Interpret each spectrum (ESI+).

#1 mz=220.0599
intense (above 25% of base peak): 122.0596 [C7H8NO+ (loss of C4H2O3)], 146.0588 [C9H8NO+ (loss of C2H2O3)], 220.0603 [precursor]. moderate (5-25%): 97.0249, 118.0665, 120.0437 [C7H6NO+ (loss of C4H4O3)], 132.0460, 136.0759 [C8H10NO+ (loss of C3O3)], 150.0528, 152.0358, 156.0467, 174.0557, 175.0607, 177.0460, 202.0487 [C11H8NO3+ (loss of H2O)].
Which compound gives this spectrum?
Best ion formula, uncertain: C11H10NO4+. RT = 0.4 min.
Ranked candidates for C11H9NO4 [M+H]+: 5,8-dihydroxy-2-(methylamino)naphthalene-1,4-dione, CNC1=CC(=O)c2c(O)ccc(O)c2C1=O, p=0.10; 3-(2,5-dioxopyrrolidin-1-yl)benzoic acid, O=C(O)c1cccc(N2C(=O)CCC2=O)c1, p=0.04; 4-Hydroxy-7-methoxyquinoline-3-carboxylic acid, COc1ccc2c(=O)c(C(=O)O)c[nH]c2c1, p=0.03; something else, p=0.83

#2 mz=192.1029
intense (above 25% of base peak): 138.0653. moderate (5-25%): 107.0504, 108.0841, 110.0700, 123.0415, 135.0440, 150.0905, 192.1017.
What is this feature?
Ion formula C11H14NO2+; adduct and structure open. A better scan would help confirm this. Some main peaks are unassigned, so the spectrum may be mixed. RT = 2.6 min

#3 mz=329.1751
intense (above 25% of base peak): 137.0594 [C8H9O2+ (loss of C12H16O2)], 329.1754 [precursor]. moderate (5-25%): 91.0544 [C7H7+], 105.0674, 119.0848 [C9H11+], 123.0442 [C7H7O2+], 131.0867, 143.0853 [C11H11+ (loss of C9H14O4)], 145.0646 [C10H9O+ (loss of C10H16O3)], 145.0996, 147.0422, 147.0812, 157.0991, 161.0592 [C10H9O2+ (loss of C10H16O2)], 169.0996, 171.0789, 213.0909 [C14H13O2+ (loss of C6H12O2)], 221.0957, 223.1119 [C16H15O+ (loss of C4H10O3)], 233.0954 [C17H13O+ (loss of C3H12O3)], 235.1124 [C17H15O+ (loss of C3H10O3)], 237.0952, 237.1306, 239.1034, 249.1259 [C18H17O+ (loss of C2H8O3)], 251.1029, 251.1440, 253.1234, 255.1375 [C17H19O2+ (loss of C3H6O2)], 265.1202 [C18H17O2+ (loss of C2H8O2)], 267.1369 [C18H19O2+ (loss of C2H6O2)], 269.1533 [C18H21O2+ (loss of C2H4O2)], 275.1486, 293.1550, 311.1634 [C20H23O3+ (loss of H2O)]. faint (below 5%): 173.0941.
Identity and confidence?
Likely formula C20H24O4 ([M+H]+, ion C20H25O4+). RT = 4.8 min

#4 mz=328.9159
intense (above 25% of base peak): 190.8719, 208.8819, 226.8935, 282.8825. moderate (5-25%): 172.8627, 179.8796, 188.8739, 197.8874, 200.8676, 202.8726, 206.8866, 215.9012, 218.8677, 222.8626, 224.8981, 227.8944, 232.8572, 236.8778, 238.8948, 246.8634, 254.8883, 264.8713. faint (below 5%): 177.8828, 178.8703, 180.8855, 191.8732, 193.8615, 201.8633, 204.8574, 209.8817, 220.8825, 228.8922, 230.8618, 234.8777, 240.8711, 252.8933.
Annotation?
Reads as inorganic or metal-containing ion. RT = 13.4 min

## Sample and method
Source given for the study: food metagenome
Mass spectrometer: maXis
Sample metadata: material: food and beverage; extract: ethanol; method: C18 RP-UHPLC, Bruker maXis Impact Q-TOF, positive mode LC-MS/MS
Title: Global Foodomics dataset 3500
Tags: food
